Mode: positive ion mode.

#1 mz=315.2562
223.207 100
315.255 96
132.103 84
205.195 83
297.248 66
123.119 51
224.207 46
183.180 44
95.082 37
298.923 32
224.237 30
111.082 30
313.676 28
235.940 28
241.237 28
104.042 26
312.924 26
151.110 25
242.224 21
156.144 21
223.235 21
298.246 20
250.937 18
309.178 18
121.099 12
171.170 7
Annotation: Tentative composition C18H35O4+. A better scan would help confirm this. RT 6.4 min.

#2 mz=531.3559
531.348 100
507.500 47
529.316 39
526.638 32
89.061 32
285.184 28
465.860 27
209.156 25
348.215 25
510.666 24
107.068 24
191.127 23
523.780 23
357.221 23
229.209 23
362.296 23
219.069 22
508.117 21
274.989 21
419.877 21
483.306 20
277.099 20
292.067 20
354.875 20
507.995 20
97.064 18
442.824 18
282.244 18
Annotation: Tentative composition C26H52NaO9+. This ion alone may not settle the call. Much of the strong signal is not assigned to this ion. RT 6.4 min.

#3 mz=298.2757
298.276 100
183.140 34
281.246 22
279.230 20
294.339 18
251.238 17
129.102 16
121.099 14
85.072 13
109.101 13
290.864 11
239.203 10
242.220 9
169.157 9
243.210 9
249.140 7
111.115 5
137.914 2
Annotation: Tentative composition C18H36NO2+. RT 6.4 min.

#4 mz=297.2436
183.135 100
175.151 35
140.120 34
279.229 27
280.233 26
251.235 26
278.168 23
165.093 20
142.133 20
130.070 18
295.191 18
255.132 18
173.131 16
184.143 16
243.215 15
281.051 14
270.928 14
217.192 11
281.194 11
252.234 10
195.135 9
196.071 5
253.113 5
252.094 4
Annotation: The ion is C18H33O3+. A better scan would help confirm this. Much of the strong signal is not assigned to this ion. RT 6.4 min.

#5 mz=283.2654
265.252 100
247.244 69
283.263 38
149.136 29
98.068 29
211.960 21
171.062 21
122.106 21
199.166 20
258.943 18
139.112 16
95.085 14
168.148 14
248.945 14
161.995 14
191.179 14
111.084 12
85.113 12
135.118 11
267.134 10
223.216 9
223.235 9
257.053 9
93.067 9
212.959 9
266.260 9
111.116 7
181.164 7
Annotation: Ion C18H35O2+, likely [M+H]+ of C18H34O2; structure open. RT 6.4 min.

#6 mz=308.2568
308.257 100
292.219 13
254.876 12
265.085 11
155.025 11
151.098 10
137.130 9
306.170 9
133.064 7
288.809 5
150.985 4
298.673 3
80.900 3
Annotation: The ion is C17H35NNaO2+. This ion alone may not settle the call. RT 6.4 min.

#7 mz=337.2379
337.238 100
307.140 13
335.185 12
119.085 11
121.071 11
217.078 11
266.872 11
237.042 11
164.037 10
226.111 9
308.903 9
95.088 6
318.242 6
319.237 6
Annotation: Tentative composition C20H33O4+. A better scan would help confirm this. RT 6.5 min.

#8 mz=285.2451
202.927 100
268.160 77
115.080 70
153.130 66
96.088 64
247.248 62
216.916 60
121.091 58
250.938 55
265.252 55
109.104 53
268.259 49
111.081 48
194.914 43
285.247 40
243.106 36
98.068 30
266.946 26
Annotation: Tentative composition C17H33O3+. A better scan would help confirm this. Much of the strong signal is not assigned to this ion. RT 6.5 min.

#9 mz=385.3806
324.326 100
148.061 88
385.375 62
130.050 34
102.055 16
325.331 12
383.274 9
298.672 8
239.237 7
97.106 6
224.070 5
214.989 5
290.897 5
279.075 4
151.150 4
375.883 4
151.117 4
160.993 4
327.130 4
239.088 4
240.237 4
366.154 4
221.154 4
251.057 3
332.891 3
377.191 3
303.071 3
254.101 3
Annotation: Tentative composition C23H49N2O2+. A better scan would help confirm this. RT 6.5 min.

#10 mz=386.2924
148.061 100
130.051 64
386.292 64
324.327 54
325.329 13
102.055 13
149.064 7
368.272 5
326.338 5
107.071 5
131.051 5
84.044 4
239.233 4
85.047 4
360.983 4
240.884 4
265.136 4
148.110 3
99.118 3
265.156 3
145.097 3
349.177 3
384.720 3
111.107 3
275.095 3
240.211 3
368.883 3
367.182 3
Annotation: Tentatively N-Palmitoyl glutamic acid, CCCCCCCCCCCCCCCC(=O)NC(CCC(=O)O)C(=O)O or a related isomer (C21H39NO5, [M+H]+). A better scan would help confirm this. Estimated probability 0.52. RT 6.5 min.
Assigned peaks: m/z 84.044 C4H6NO+; m/z 102.055 C4H8NO2+; m/z 107.071 C4H11O3+; m/z 130.051 C5H8NO3+; m/z 148.061 C5H10NO4+; m/z 386.292 C21H40NO5+ precursor

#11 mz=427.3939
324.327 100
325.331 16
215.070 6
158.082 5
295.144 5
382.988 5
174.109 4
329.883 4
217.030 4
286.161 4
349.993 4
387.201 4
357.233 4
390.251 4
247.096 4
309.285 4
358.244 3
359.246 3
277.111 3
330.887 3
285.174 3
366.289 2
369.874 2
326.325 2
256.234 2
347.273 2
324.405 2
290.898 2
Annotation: Tentatively carboxymethyl-dimethyl-[3-(octadecanoylamino)propyl]azanium, CCCCCCCCCCCCCCCCCC(=O)NCCC[N+](C)(C)CC(=O)[O-] or a related isomer (C25H50N2O3, [M+H]+). A better scan would help confirm this. Estimated probability 0.54. RT 6.5 min.
Assigned peaks: m/z 158.082 C7H12NO3+; m/z 324.327 C21H42NO+ loss of C4H9NO2
Possible structures for C25H50N2O3 [M+H]+ (probability): carboxymethyl-dimethyl-[3-(octadecanoylamino)propyl]azanium, CCCCCCCCCCCCCCCCCC(=O)NCCC[N+](C)(C)CC(=O)[O-] (0.54); CC(C)CCCCCCCCCCCCCCC(=O)NCCC[N+](C)(C)CC(=O)[O-] (0.04); none of these (0.42)

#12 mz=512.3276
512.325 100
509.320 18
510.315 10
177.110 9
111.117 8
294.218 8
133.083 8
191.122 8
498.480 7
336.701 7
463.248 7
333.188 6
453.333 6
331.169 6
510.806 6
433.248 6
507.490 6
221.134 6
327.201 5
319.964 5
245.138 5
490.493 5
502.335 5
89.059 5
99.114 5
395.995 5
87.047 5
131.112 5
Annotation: Small ions: 111.117 C8H15+, 89.059 C4H9O2+. Commonly read as 89.059 (polyethylene glycol unit), though other structures fit. RT 6.5 min.

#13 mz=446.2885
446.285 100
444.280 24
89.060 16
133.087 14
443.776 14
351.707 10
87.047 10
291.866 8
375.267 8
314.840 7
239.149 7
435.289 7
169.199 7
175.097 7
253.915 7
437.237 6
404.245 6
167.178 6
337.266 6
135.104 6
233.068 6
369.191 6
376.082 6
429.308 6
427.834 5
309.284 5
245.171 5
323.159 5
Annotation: Mass differences fit C3H6 to 404.245. Small ions: 167.178 C12H23+, 89.060 C4H9O2+. Commonly read as 89.060 (polyethylene glycol unit), though other structures fit. RT 6.5 min.

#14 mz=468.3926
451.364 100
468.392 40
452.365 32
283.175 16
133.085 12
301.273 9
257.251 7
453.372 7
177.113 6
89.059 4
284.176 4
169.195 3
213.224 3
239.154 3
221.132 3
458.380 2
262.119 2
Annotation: Tentatively Hexaethylene glycol monododecyl ether, CCCCCCCCCCCCOCCOCCOCCOCCOCCOCCO or a related isomer (C24H50O7, [M+NH4]+). Estimated probability 0.69. RT 6.7 min.
Assigned peaks: m/z 257.251 C16H33O2+; m/z 283.175 C12H27O7+ loss of C12H27N; m/z 451.364 C24H51O7+ loss of NH3; m/z 468.392 C24H54NO7+ precursor
Possible structures for C24H50O7 [M+NH4]+ (probability): Hexaethylene glycol monododecyl ether, CCCCCCCCCCCCOCCOCCOCCOCCOCCOCCO (0.69); none of these (0.31)

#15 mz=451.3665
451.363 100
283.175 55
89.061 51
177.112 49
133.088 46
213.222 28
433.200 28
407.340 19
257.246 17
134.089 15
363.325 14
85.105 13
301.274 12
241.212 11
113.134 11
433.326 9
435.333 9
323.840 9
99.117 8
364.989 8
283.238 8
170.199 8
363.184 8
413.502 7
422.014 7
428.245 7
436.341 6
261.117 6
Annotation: Tentative composition C24H51O7+. Estimated probability 0.58. RT 6.7 min.
Assigned peaks: m/z 99.117 C7H15+; m/z 113.134 C8H17+; m/z 213.222 C14H29O+; m/z 257.246 C16H33O2+ loss of C8H18O5; m/z 283.175 C12H27O7+ loss of C12H24; m/z 301.274 C18H37O3+ loss of C6H14O4; m/z 407.340 C22H47O6+ loss of C2H4O; m/z 435.333 C23H47O7+ loss of CH4; m/z 451.363 C24H51O7+ precursor
Possible structures for C24H50O7 [M+H]+ (probability): Hexaethylene glycol monododecyl ether, CCCCCCCCCCCCOCCOCCOCCOCCOCCOCCO (0.39); none of these (0.61)

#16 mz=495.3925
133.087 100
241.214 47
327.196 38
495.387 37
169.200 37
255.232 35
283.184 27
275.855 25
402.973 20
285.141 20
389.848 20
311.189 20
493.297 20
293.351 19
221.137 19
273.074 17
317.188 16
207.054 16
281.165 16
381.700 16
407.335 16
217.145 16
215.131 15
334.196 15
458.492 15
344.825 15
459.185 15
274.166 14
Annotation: Tentative composition C26H55O8+. A better scan would help confirm this. Much of the strong signal is not assigned to this ion. RT 6.7 min.

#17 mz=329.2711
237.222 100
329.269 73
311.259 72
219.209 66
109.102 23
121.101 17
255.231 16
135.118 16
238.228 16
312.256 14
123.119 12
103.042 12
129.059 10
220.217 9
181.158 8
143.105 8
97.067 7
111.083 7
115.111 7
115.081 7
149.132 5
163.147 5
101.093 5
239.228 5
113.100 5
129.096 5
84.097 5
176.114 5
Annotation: Probably MG 16:1, C19H36O4, as [M+H]+. Estimated probability 0.75. RT 6.7 min.
Assigned peaks: m/z 109.102 C8H13+; m/z 115.111 C7H15O+; m/z 121.101 C9H13+; m/z 135.118 C10H15+ loss of C9H22O4; m/z 143.105 C8H15O2+ loss of C11H22O2; m/z 149.132 C11H17+ loss of C8H20O4; m/z 163.147 C12H19+ loss of C7H18O4; m/z 181.158 C12H21O+ loss of C7H16O3; m/z 219.209 C16H27+ loss of C3H10O4; m/z 237.222 C16H29O+ loss of C3H8O3; m/z 255.231 C16H31O2+ loss of C3H6O2; m/z 311.259 C19H35O3+ loss of H2O; m/z 329.269 C19H37O4+ precursor

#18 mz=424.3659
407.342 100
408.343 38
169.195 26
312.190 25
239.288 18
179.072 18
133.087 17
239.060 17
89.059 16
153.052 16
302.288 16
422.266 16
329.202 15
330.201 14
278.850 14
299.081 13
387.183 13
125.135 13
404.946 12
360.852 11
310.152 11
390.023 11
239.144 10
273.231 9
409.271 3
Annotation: The ion is C22H50NO6+. A better scan would help confirm this. RT 6.7 min.

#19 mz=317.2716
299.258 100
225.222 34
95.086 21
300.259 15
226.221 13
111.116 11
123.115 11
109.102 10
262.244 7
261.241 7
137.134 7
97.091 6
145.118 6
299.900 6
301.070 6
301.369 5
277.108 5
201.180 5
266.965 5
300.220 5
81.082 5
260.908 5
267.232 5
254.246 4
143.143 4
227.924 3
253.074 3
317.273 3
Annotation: Ion C18H37O4+, likely [M+H]+ of C18H36O4; structure open. A better scan would help confirm this. Estimated probability 0.84. RT 6.8 min.
Assigned peaks: m/z 95.086 C7H11+; m/z 109.102 C8H13+; m/z 111.116 C8H15+; m/z 137.134 C10H17+ loss of C8H20O4; m/z 225.222 C15H29O+ loss of C3H8O3; m/z 261.241 C15H33O3+ loss of C3H4O; m/z 267.232 C17H31O2+ loss of CH6O2; m/z 299.258 C18H35O3+ loss of H2O

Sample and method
Organism: Homo sapiens
MS platform: maXis
Study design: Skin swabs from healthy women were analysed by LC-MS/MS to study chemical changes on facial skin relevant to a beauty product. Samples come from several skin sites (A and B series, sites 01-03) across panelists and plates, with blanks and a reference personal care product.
Sample: material: facial skin swab; extract: ethanol-water 1:1; clinical group: healthy; method: C18 reverse phase, ESI positive, maXis
Dataset: Shiseido skin samples
